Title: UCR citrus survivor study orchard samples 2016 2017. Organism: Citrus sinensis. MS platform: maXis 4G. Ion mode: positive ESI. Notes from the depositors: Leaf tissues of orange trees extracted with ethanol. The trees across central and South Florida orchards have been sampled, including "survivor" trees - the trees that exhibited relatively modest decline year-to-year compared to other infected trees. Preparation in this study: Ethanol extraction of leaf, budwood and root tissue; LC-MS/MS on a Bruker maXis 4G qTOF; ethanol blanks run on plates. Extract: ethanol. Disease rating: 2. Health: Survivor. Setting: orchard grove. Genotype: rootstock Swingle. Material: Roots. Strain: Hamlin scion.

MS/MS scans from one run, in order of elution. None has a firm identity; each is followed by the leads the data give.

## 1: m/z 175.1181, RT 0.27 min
89.051	2.7
99.043	2.2
106.998	3.8
116.069	24.0
127.086	2.3
128.001	2.2
128.018	3.2
130.097	18.4 "C5H12N3O+ loss of CH3NO"
134.088	3.9
146.029	8.4
146.096	2.7
148.043	2.0
151.937	2.0
154.017	3.0
155.033	2.5
157.113	2.5
159.075	2.7
175.118	100.0 "precursor"
Interpretation: Tentatively Arginine, NC(N)=NCCCC(N)C(=O)O (C6H14N4O2, [M+H]+). (p = 0.56).
Structure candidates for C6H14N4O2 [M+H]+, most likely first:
- Arginine, NC(N)=NCCCC(N)C(=O)O, p=56%
- not listed, p=44%

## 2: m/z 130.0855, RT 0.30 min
84.043	1.7 "C4H6NO+ loss of C2H6O"
84.080	13.5 "C5H10N+ loss of CH2O2"
85.083	3.1
87.007	0.7
130.086	100.0 "precursor"
Interpretation: Tentatively Pipecolic acid, O=C(O)C1CCCCN1 (C6H11NO2, [M+H]+). (p = 0.68).
Structure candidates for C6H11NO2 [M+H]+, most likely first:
- Pipecolic acid, O=C(O)C1CCCCN1, p=68%
- not listed, p=32%

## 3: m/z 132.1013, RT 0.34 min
86.095	95.5 "C5H12N+ loss of CH2O2"
87.098	10.6
116.029	4.2
132.101	100.0 "precursor"
Interpretation: Ion C6H14NO2+, likely [M+H]+ of C6H13NO2; structure open. A better scan would help confirm this. (p = 0.74).
Structure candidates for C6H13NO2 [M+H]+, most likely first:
- Isoleucine, CCC(C)C(N)C(=O)O, p=23%
- Leucine, CC(C)CC(N)C(=O)O, p=4%
- not listed, p=73%

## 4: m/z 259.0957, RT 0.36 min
128.060	3.0
131.051	3.0
172.966	5.5
173.059	3.5 "C11H9O2+ loss of C4H6O2"
189.052	7.1
201.051	5.9
203.028	2.7
205.051	8.5 "C11H9O4+ loss of C4H6"
211.985	2.8
217.048	3.6 "C12H9O4+ loss of C3H6"
227.068	12.5 "C14H11O3+ loss of CH4O"
227.989	2.8
229.048	24.9 "C13H9O4+ loss of C2H6"
243.065	4.4 "C14H11O4+ loss of CH4"
243.103	8.0
244.074	4.5
252.950	3.1
259.096	100.0 "precursor"
Interpretation: [M+H]+ of C15H14O4; a weak lead is Xanthoxyletin, COc1c2c(cc3oc(=O)ccc13)OC(C)(C)C=C2 or something close to it. (p = 0.58).
Structure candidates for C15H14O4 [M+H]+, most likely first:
- 4-methoxy-8,8-dimethylpyrano[2,3-f]chromen-2-one, COc1cc(=O)oc2c3c(ccc12)OC(C)(C)C=C3, p=10%
- Xanthoxyletin, COc1c2c(cc3oc(=O)ccc13)OC(C)(C)C=C2, p=7%
- Alloxanthoxyletin, COc1cc2oc(=O)ccc2c2c1C=CC(C)(C)O2, p=4%
- 5-Methoxyseselin, COc1cc2c(c3oc(=O)ccc13)C=CC(C)(C)O2, p=3%
- not listed, p=76%

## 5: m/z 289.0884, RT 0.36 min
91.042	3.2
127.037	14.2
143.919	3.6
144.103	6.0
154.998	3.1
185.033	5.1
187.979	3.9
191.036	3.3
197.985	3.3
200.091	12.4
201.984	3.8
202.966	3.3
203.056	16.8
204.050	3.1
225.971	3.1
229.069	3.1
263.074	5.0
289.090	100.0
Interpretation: Ion formula probably C10H18NaO8+. A better scan would help confirm this.

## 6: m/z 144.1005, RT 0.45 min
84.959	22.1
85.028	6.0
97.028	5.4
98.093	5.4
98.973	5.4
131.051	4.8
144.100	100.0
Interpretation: Ion formula probably C7H14NO2+. A better scan would help confirm this.

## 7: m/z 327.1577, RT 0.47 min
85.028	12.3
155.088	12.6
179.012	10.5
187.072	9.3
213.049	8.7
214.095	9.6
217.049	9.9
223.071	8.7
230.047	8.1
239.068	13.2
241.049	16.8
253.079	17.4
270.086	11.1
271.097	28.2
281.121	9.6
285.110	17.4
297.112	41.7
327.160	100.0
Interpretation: Composition C20H23O4+; not identified further. A better scan would help confirm this.

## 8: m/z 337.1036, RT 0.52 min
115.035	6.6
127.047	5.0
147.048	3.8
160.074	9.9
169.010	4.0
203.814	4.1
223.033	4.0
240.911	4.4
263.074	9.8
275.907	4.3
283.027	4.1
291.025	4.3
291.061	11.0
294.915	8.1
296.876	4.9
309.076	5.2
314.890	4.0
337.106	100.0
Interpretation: Composition C18H18NaO5+; not identified further. Another ion of the same compound would help confirm this.
